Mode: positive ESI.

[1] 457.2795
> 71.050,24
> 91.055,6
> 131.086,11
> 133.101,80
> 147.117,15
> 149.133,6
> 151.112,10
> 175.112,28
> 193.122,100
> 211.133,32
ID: Ion formula probably C24H41O8+. RT 9.7 min.

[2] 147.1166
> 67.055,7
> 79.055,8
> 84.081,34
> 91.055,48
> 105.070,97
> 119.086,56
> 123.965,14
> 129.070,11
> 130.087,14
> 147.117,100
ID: Precursor loses C2H4 to 119.086, C3H6 to 105.070, C4H8 to 91.055. Small ions: 119.086 C9H11+, 105.070 C8H9+, 91.055 C7H7+. RT 9.8 min.

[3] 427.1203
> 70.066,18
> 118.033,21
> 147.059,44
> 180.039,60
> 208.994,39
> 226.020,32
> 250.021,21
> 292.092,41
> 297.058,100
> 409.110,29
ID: Precursor loses H2O to 409.110. Small ions: 70.066 C4H8N+. Formula candidates: C15H27N2O8S2+, score 0.10. RT 9.7 min.

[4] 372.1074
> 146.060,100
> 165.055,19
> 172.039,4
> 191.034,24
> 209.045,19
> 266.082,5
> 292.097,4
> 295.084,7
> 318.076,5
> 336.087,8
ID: C19H18NO7+; most likely C19H17NO7 as [M+H]+. No structure assigned. RT 9.8 min.

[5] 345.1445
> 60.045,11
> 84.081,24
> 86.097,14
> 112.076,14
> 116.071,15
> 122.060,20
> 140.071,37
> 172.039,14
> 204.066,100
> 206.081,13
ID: Ion formula probably C18H21N2O5+. This spectrum alone may not be enough to confirm it. RT 9.7 min.
Structure candidates for C18H20N2O5 [M+H]+, most likely first: Tyr-Tyr, NC(Cc1ccc(O)cc1)C(=O)NC(Cc1ccc(O)cc1)C(=O)O (0.45); other (0.55)

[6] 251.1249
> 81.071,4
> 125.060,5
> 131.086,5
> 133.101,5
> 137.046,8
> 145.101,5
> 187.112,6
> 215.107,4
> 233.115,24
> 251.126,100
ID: Precursor loses H2O to 233.115. Small ions: 81.071 C6H9+. RT 9.8 min.

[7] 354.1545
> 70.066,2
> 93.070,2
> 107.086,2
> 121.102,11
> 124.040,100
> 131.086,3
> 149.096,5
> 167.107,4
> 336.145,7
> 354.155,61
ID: C17H24NO7+; most likely C17H23NO7 as [M+H]+. No structure assigned. This scan alone may not settle the call. RT 9.7 min.

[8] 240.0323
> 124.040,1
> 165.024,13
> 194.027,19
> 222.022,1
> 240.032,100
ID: Precursor loses CH2O2 to 194.027. C10H10NO4S+; most likely C10H9NO4S as [M+H]+. No structure assigned. RT 9.8 min.
Structure candidates for C10H9NO4S [M+H]+, most likely first: 3-(1,3-benzothiazol-6-yl)-2,3-dihydroxypropanoic acid, O=C(O)C(O)C(O)c1ccc2ncsc2c1 (0.06); 3-(1,3-benzothiazol-2-yl)-2,3-dihydroxypropanoic acid, O=C(O)C(O)C(O)c1nc2ccccc2s1 (0.05); other (0.89)

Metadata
Organism: Mus musculus
MS platform: Q-Exactive
Study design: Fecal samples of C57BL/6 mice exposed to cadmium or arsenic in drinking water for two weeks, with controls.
Method: nanoLC Q-Exactive positive DDA
Medium: drinking water
Material: feces
Strain: C57BL/6
Time: 2 weeks exposure
Study: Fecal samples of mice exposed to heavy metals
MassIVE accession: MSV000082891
